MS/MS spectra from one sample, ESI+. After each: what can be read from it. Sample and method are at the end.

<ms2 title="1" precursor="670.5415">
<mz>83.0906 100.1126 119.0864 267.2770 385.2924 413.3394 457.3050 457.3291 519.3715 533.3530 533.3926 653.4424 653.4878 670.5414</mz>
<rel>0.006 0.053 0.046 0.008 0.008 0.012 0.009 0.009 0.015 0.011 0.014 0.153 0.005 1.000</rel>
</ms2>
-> Fragments with one fitting formula: 119.0864 C9H11+, 100.1126 C6H14N+. RT 5.3 min.

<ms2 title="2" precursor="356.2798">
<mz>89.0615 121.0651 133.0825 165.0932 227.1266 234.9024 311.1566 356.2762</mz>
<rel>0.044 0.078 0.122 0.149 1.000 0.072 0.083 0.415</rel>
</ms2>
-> Best ion formula, uncertain: C20H38NO4+. This scan alone may not settle the call. Estimated probability 0.89. RT 5.3 min.
Peaks: 356.2762: C20H38NO4+ (precursor); 227.1266: C12H19O4+ loss of C8H19N; 121.0651: C8H9O+

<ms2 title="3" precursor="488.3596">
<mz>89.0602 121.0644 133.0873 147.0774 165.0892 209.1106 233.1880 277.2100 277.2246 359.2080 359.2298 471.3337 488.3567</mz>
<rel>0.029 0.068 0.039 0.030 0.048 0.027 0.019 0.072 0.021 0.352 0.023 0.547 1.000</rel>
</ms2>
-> Tentatively CC(C)(C)CC(C)(C)c1ccc(OCCOCCOCCOCCOCCOCCO)cc1 or a related isomer (C26H46O7, [M+NH4]+). Class: Benzene and substituted derivatives. Estimated probability 0.53. RT 5.3 min.
Chance of each structure for C26H46O7 [M+NH4]+: CC(C)(C)CC(C)(C)c1ccc(OCCOCCOCCOCCOCCOCCO)cc1, p=0.45; not listed, p=0.55
Peaks: 488.3567: C26H50NO7+ (precursor); 471.3337: C26H47O7+ loss of NH3; 359.2080: C18H31O7+ loss of C8H19N; 121.0644: C8H9O+

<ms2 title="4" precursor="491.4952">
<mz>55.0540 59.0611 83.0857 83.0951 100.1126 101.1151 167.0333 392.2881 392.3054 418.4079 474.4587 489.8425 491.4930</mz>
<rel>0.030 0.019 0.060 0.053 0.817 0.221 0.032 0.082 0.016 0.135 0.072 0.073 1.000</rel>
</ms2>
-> Likely formula C32H62N2O ([M+H]+, ion C32H63N2O+). This scan alone may not settle the call. Estimated probability 0.76. RT 5.4 min.
Chance of each structure for C32H62N2O [M+H]+: CCCCCCCCC=CCCCCCCCCCCCCC(=O)NC1CC(C)(C)NC(C)(C)C1 (in silico), p=0.11; not listed, p=0.89
Peaks: 491.4930: C32H63N2O+ (precursor); 100.1126: C6H14N+; 83.0857: C6H11+

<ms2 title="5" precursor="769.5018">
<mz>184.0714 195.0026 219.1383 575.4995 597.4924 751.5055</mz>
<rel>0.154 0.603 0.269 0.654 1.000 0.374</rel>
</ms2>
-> Best ion formula, uncertain: C40H75NaO10P+. This scan alone may not settle the call. Estimated probability 0.78. RT 5.4 min.
Peaks: 575.4995: C35H68NaO4+ loss of C5H7O6P; 219.1383: C14H19O2+; 195.0026: C3H9NaO6P+

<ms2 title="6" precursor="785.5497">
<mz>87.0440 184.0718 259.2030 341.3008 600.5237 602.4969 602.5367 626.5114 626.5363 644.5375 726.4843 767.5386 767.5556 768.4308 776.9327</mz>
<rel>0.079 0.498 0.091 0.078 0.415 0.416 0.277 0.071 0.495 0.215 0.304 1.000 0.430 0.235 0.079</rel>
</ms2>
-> Neutral losses: H2O to 767.5386. Fragments with one fitting formula: 87.0440 C4H7O2+. RT 5.5 min.

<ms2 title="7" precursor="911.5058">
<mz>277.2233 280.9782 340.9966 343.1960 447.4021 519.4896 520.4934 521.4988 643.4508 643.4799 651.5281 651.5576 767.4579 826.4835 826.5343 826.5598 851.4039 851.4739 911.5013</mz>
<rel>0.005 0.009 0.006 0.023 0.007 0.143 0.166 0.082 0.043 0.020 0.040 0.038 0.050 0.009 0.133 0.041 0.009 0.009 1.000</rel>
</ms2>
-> Composition C46H81KO13P+; not identified further. Class: Glycerophospholipids. Another ion of the same compound would help confirm this. Estimated probability 0.94. RT 5.5 min.
Peaks: 911.5013: C46H81KO13P+ (precursor); 826.5343: C45H79O11P+•; 651.5576: C40H75O6+; 447.4021: C26H55O5+

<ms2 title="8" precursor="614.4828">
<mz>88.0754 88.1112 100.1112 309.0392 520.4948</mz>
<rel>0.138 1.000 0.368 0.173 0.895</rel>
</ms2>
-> Fragments with one fitting formula: 100.1112 C6H14N+, 88.1112 C5H14N+, 88.0754 C4H10NO+. RT 5.6 min.

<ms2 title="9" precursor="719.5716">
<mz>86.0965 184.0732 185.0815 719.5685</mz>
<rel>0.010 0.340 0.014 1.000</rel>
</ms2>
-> Likely formula C39H79N2O7P ([M+H]+, ion C39H80N2O7P+). This scan alone may not settle the call. Estimated probability 0.83. RT 5.6 min.
Peaks: 719.5685: C39H80N2O7P+ (precursor); 185.0815: C9H13O4+; 184.0732: C5H15NO4P+

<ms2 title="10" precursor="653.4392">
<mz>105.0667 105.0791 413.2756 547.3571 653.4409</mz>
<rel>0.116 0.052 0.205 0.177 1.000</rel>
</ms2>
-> Best ion formula, uncertain: C40H61O7+. Another ion of the same compound would help confirm this. RT 5.7 min.

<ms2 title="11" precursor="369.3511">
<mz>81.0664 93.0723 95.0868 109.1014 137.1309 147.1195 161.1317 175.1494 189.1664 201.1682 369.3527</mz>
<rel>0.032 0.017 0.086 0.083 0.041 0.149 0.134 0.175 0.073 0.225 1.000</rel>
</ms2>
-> Composition C27H45+; not identified further. RT 5.9 min.

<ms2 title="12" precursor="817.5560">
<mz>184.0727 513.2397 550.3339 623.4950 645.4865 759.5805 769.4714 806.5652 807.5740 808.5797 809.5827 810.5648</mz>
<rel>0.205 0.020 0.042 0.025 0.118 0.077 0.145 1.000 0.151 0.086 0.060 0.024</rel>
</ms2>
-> Best ion formula, uncertain: C45H80NNaO8P+. The selected precursor is its M+1 isotope peak. RT 6.1 min.

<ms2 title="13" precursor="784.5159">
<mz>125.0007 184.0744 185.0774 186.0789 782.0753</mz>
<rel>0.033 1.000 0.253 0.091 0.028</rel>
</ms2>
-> Tentatively the lipid PC 34:5;O2 (C42H74NO10P, [M+H]+). Estimated probability 0.61. RT 6.2 min.
Peaks: 184.0744: C5H15NO4P+

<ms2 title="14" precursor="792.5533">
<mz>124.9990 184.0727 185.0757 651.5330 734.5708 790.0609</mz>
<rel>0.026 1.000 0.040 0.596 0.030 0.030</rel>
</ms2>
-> Best ion formula, uncertain: C45H79NO8P+. This scan alone may not settle the call. Estimated probability 0.84. RT 6.5 min.
Peaks: 184.0727: C5H15NO4P+

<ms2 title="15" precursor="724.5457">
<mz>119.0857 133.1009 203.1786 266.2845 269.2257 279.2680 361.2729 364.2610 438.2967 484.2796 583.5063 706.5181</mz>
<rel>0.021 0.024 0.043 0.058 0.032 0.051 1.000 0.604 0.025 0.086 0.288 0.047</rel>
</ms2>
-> Candidate ion formulas, none certain: C40H74N3O8+ (score 0.26, explains 93%). RT 6.6 min.

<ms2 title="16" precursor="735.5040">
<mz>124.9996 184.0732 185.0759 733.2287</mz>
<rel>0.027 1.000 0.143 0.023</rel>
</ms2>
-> Likely the lipid SM 36:7;O3 (C41H71N2O7P, [M+H]+). Estimated probability 0.82. RT 6.6 min.
Peaks: 184.0732: C5H15NO4P+

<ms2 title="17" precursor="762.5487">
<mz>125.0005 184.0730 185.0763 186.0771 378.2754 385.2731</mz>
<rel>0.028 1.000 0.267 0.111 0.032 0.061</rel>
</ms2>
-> Best ion formula, uncertain: C44H77NO7P+. Class: Glycerophospholipids. Estimated probability 0.78. RT 6.7 min.
Peaks: 184.0730: C5H15NO4P+

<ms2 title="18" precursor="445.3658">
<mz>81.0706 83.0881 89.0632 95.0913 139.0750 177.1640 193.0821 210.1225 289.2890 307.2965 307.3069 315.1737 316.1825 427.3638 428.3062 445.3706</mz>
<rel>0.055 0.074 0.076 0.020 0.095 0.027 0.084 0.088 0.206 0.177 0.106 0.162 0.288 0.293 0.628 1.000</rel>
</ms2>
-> Best ion formula, uncertain: C29H49O3+. The call may need more than this one scan. RT 6.7 min.

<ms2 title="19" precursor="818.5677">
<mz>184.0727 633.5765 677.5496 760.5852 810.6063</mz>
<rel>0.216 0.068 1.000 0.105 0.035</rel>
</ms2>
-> Composition C47H81NO8P+; not identified further. RT 6.9 min.

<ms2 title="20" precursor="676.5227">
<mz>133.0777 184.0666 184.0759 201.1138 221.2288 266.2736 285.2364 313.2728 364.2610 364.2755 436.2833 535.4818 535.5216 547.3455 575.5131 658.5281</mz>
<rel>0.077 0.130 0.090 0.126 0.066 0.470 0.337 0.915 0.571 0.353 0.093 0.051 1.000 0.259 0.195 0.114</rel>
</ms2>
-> Likely formula C37H74NO7P ([M+H]+, ion C37H75NO7P+). This scan alone may not settle the call. Estimated probability 0.83. RT 7.1 min.
Peaks: 436.2833: C21H43NO6P+; 364.2610: C18H39NO4P+; 313.2728: C19H37O3+; 201.1138: C13H15NO+•; 184.0759: C12H10NO+

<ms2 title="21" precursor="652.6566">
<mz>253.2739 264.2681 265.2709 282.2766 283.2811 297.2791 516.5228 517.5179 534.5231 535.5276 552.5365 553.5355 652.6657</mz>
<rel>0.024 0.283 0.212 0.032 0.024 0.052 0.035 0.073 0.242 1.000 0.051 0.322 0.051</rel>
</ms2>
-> Reads as inorganic or metal-containing ion. Estimated probability 0.80. RT 7.1 min.

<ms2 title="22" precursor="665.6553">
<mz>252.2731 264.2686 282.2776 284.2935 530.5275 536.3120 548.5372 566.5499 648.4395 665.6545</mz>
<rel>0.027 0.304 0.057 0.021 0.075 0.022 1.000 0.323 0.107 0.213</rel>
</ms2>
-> Likely the lipid Cer 42:2;O2 (C42H81NO3, [M+NH4]+). Estimated probability 0.75. RT 7.4 min.
Peaks: 665.6545: C42H85N2O3+ (precursor); 566.5499: C36H72NO3+ loss of C6H13N; 548.5372: C36H70NO2+ loss of C6H15NO; 264.2686: C18H34N+

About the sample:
Method: positive mode
Run type: pooled QC
Title: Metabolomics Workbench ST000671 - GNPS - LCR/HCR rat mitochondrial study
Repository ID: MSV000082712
